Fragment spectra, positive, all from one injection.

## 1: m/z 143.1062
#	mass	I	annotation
1	81.0684	3
2	83.0485	3
3	83.0838	6
4	85.0641	14	C5H9O+ loss of C3H6O
5	97.1019	8	C7H13+ loss of CH2O2
6	97.9680	3
7	107.0478	2
8	107.0856	17	C8H11+ loss of 2 H2O
9	122.0211	2
10	125.0957	75	C8H13O+ loss of H2O
11	126.0974	4
12	143.1070	100	C8H15O2+ precursor
Result: Ion C8H15O2+, likely [M+H]+ of C8H14O2; structure open. Confidence 0.78. Elutes at 0.9 min.

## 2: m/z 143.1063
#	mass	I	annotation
1	83.0472	2
2	83.0851	7	C6H11+ loss of C2H4O2
3	85.0644	18	C5H9O+ loss of C3H6O
4	97.1017	15	C7H13+ loss of CH2O2
5	97.9695	2
6	98.0987	2
7	107.0851	8	C8H11+ loss of 2 H2O
8	115.9766	3
9	116.0668	2
10	119.0578	2
11	120.0245	2
12	124.0311	2
13	124.0880	1
14	125.0638	1
15	125.0952	56	C8H13O+ loss of H2O
16	127.1001	2
17	132.9726	2
18	135.0052	3
19	143.1063	100	C8H15O2+ precursor
Result: Ion C8H15O2+, likely [M+H]+ of C8H14O2; structure open. Confidence 0.77. Elutes at 0.9 min.

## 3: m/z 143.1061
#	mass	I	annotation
1	81.0693	1
2	83.0273	1
3	83.0476	4
4	83.0836	5
5	84.9587	1
6	85.0632	26
7	97.0666	1
8	97.0996	11
9	98.1068	1
10	98.8589	1
11	100.0693	1
12	102.0627	1
13	107.0853	17	C8H11+ loss of 2 H2O
14	113.9642	1
15	118.0453	1
16	118.9416	1
17	120.0452	1
18	124.0397	1
19	124.9766	2
20	125.0960	67	C8H13O+ loss of H2O
21	126.0976	7
22	143.1060	100	C8H15O2+ precursor
Result: Ion C8H15O2+, likely [M+H]+ of C8H14O2; structure open. This scan alone may not settle the call. Confidence 0.90. Elutes at 0.9 min.
Chance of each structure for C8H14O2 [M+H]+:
- gamma-Octanolactone, CCCCC1CCC(=O)O1 0.09
- 3,6-Octanedione, CCC(=O)CCC(=O)CC 0.04
- 6-methylheptane-2,5-dione, CC(=O)CCC(=O)C(C)C 0.03
- 3-methylheptane-2,6-dione, CC(=O)CCC(C)C(C)=O 0.03
- 2,5-Octanedione, CCCC(=O)CCC(C)=O 0.03
- other 0.78

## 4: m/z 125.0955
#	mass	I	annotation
1	81.0699	11	C6H9+ loss of C2H4O
2	83.0490	15	C5H7O+ loss of C3H6
3	83.0839	8
4	97.0647	6	C6H9O+ loss of C2H4
5	97.1000	4	C7H13+ loss of CO
6	102.9743	6
7	107.0768	8
8	121.0340	6
9	125.0946	100	C8H13O+ precursor
Result: Ion C8H13O+, likely [M+H]+ of C8H12O; structure open. Confidence 0.70. Elutes at 0.9 min.
Chance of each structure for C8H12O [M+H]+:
- 2,4-Octadienal, CCCC=CC=CC=O 0.28
- 2-ethenyl-2,3-dimethylcyclobutan-1-one, C=CC1(C)C(=O)CC1C 0.05
- other 0.67

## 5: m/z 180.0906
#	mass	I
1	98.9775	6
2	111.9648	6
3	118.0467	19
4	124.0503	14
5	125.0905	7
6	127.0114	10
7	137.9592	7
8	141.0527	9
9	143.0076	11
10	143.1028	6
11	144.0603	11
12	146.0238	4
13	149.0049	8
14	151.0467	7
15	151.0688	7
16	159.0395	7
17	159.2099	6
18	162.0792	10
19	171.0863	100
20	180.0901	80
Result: Losses from the precursor: H2O to 162.0792. Formula: undetermined. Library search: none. Elutes at 0.9 min.

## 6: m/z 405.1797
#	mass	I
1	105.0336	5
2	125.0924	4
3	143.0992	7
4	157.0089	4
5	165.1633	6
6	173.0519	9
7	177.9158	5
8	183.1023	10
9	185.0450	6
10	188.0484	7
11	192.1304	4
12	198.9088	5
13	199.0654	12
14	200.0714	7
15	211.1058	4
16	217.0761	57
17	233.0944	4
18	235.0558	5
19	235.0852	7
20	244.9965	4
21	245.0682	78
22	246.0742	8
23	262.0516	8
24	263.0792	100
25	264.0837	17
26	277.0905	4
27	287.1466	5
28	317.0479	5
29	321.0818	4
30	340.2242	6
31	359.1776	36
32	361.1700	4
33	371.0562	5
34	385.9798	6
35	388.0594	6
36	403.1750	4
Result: Ion formula probably C24H25N2O4+. This scan alone may not settle the call. Elutes at 0.9 min.

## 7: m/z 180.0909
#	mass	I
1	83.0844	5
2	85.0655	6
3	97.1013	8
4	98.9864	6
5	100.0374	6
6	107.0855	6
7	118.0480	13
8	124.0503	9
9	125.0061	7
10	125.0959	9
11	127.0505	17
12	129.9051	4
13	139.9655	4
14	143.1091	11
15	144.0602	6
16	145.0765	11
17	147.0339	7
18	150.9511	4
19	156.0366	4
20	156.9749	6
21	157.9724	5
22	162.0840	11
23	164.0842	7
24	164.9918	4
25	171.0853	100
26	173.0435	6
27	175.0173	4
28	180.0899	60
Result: Fragments with one fitting formula: 107.0855 C8H11+. Formula: undetermined. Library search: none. Elutes at 1.0 min.

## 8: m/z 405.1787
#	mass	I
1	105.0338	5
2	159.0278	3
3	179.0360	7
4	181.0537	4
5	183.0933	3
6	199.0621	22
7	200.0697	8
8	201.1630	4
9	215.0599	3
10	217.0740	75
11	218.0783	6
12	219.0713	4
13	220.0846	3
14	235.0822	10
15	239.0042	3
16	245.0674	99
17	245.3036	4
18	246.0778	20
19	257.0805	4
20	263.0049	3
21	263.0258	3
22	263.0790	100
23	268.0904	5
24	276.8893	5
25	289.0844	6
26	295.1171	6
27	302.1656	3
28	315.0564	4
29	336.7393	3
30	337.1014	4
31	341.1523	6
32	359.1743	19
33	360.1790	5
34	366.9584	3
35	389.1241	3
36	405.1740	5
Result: Ion formula probably C24H25N2O4+. This scan alone may not settle the call. Elutes at 1.0 min.

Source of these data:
Organism: Homo sapiens
Mass spectrometer: maXis
Study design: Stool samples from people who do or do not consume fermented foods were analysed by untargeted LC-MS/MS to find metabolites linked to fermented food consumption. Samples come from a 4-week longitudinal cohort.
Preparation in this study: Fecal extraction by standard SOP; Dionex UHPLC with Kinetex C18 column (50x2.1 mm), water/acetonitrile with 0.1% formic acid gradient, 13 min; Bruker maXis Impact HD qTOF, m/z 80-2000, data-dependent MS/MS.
Sample: material: feces
Study: Danone fermentation study
